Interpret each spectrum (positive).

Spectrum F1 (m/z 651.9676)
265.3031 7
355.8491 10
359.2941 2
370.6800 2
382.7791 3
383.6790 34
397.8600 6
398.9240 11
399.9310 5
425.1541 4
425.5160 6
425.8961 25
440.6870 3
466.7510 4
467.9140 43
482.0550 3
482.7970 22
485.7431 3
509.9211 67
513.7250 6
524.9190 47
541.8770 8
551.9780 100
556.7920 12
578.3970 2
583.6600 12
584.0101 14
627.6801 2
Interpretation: Reads as inorganic or metal-containing ion. tR 2823 s.

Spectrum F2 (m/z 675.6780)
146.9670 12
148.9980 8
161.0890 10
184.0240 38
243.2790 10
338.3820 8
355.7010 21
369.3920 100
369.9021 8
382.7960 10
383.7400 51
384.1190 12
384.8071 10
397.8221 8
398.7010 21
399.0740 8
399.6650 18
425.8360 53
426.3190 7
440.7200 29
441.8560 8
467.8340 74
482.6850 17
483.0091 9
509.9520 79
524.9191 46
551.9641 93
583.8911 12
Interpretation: Reads as inorganic or metal-containing ion. tR 2823 s.

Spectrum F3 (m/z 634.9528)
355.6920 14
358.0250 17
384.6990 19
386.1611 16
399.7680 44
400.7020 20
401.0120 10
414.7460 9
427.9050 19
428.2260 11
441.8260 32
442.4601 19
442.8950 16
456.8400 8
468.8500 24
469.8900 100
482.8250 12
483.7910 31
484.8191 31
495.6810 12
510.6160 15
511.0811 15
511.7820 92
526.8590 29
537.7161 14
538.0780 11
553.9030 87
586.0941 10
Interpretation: Reads as inorganic or metal-containing ion. tR 2823 s.

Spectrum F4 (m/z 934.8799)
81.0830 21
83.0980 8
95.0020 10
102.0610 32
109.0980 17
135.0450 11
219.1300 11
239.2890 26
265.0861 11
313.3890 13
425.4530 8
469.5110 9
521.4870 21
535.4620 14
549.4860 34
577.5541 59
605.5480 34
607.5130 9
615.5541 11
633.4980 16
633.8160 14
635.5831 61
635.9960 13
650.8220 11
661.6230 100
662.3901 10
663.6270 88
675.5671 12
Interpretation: Composition C59H116NO6+; not identified further. tR 2824 s.

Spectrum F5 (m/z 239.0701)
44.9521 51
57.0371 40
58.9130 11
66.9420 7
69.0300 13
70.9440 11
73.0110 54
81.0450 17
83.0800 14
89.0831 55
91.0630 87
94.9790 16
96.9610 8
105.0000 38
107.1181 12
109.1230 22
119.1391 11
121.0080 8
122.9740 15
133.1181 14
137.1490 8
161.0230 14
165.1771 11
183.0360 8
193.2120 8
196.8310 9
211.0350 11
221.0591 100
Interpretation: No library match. Tentative formulas, best first: C7H15N2O5S+, score 0.45. Losses from the precursor: H2O to 221.0591, C6H6 to 161.0230. tR 2824 s.

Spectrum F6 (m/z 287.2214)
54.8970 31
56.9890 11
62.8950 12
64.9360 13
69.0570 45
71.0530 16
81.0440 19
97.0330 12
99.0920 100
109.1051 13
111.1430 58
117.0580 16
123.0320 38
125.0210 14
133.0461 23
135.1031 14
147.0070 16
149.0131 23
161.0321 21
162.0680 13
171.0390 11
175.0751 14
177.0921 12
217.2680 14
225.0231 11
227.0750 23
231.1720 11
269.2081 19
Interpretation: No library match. No confident formula. tR 2824 s.

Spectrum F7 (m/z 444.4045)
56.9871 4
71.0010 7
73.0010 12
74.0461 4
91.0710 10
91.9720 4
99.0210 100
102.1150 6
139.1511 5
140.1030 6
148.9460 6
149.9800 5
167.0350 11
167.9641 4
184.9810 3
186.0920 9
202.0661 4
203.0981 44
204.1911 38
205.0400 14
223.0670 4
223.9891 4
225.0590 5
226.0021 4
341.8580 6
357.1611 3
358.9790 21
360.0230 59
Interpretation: Ion formula probably C26H54NO4+. A better scan would help confirm this. Some main peaks are unassigned, so the spectrum may be mixed. tR 2824 s.

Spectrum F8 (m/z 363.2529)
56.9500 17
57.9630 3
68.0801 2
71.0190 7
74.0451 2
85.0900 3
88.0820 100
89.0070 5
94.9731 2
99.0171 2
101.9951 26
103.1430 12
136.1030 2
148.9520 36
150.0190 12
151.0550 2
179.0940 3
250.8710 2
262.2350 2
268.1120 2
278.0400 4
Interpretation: Composition C22H35O4+; not identified further. A better scan would help confirm this. Some main peaks are unassigned, so the spectrum may be mixed. tR 2824 s.

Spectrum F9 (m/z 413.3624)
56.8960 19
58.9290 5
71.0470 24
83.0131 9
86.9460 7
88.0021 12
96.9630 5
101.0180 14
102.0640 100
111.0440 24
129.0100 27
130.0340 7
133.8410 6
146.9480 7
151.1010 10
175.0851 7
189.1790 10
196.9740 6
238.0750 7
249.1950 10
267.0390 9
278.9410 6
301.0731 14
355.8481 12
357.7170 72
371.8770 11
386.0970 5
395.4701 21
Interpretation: Ion formula probably C25H49O4+. Some main peaks are unassigned, so the spectrum may be mixed. tR 2824 s.

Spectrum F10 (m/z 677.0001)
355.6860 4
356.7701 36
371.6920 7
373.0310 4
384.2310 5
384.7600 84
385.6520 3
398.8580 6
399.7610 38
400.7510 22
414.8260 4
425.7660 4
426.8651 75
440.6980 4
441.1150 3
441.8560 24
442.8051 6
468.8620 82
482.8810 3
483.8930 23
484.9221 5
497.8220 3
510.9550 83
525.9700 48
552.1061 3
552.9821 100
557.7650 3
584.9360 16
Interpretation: Reads as inorganic or metal-containing ion. tR 2824 s.

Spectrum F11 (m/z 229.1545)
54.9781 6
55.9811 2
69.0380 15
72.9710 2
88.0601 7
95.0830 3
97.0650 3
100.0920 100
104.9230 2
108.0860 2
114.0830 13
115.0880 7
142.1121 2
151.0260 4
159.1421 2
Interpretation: Ion formula probably C11H21N2O3+. A better scan would help confirm this. Some main peaks are unassigned, so the spectrum may be mixed. tR 2824 s.

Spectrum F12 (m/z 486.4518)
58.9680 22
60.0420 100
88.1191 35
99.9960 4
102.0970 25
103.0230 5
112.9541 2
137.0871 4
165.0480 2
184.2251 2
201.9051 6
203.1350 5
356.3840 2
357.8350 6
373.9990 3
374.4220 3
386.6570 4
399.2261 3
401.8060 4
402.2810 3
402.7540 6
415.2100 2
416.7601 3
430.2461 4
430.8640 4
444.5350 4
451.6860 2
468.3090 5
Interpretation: Ion formula probably C29H60NO4+. Some main peaks are unassigned, so the spectrum may be mixed. tR 2825 s.

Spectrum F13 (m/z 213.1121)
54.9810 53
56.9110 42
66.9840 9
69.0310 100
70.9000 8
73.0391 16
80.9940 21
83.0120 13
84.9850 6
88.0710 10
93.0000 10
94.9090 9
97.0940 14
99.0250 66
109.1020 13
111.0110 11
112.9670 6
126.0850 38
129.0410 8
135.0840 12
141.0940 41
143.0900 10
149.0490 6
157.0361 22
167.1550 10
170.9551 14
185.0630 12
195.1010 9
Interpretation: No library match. No confident formula. tR 2825 s.

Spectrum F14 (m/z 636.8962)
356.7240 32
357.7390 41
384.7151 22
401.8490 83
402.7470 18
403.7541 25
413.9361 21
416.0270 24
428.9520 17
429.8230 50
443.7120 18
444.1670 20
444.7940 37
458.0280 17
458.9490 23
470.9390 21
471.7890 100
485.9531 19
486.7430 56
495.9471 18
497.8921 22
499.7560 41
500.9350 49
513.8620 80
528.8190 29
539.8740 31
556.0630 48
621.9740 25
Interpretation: Reads as inorganic or metal-containing ion. tR 2825 s.

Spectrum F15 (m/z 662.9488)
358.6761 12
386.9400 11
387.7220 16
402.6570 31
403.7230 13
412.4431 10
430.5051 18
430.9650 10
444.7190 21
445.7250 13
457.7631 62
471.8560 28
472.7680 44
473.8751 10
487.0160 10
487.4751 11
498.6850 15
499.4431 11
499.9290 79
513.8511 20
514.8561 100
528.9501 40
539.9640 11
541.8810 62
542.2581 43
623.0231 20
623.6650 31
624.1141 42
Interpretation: Reads as inorganic or metal-containing ion. tR 2825 s.

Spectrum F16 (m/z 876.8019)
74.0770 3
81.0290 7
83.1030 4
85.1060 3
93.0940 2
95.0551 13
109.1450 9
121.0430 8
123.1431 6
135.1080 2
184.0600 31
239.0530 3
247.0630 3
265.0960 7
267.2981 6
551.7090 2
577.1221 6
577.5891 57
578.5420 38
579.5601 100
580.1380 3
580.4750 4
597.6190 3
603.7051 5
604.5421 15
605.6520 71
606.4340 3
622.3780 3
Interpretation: Ion formula probably C55H106NO6+. tR 2825 s.

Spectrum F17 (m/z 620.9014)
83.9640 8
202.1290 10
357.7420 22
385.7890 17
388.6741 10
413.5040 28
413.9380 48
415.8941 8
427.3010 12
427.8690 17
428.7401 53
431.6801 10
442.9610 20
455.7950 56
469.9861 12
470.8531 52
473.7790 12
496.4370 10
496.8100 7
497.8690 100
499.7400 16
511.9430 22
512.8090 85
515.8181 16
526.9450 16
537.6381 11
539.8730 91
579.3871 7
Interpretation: Reads as inorganic or metal-containing ion. tR 2825 s.

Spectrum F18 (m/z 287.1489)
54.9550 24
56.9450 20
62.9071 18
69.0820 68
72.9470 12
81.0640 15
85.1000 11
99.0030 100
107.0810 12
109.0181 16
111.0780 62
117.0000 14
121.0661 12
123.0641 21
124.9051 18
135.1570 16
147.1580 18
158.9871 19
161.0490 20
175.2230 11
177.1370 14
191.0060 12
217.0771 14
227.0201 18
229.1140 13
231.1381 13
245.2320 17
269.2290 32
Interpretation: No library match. No confident formula. tR 2825 s.

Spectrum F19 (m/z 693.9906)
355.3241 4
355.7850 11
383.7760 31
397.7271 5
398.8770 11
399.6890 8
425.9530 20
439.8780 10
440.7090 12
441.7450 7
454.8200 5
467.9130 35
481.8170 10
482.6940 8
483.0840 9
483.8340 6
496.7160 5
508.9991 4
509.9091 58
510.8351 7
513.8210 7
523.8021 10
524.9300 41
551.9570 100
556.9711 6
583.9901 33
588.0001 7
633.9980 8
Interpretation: Reads as inorganic or metal-containing ion. tR 2825 s.

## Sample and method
Sample origin: Homo sapiens
Acquired on: Orbitrap Eclipse
Preparation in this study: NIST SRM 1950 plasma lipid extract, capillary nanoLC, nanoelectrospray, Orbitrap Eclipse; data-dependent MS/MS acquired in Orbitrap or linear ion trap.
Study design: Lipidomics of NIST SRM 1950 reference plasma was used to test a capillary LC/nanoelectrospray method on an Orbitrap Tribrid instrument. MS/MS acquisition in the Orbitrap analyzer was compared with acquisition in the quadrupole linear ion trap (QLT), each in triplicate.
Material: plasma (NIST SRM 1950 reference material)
Method: MS/MS in quadrupole linear ion trap
Project: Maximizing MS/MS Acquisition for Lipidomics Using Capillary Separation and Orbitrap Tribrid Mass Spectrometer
Keywords: lipidomics, nanoLC, tribrid instrument
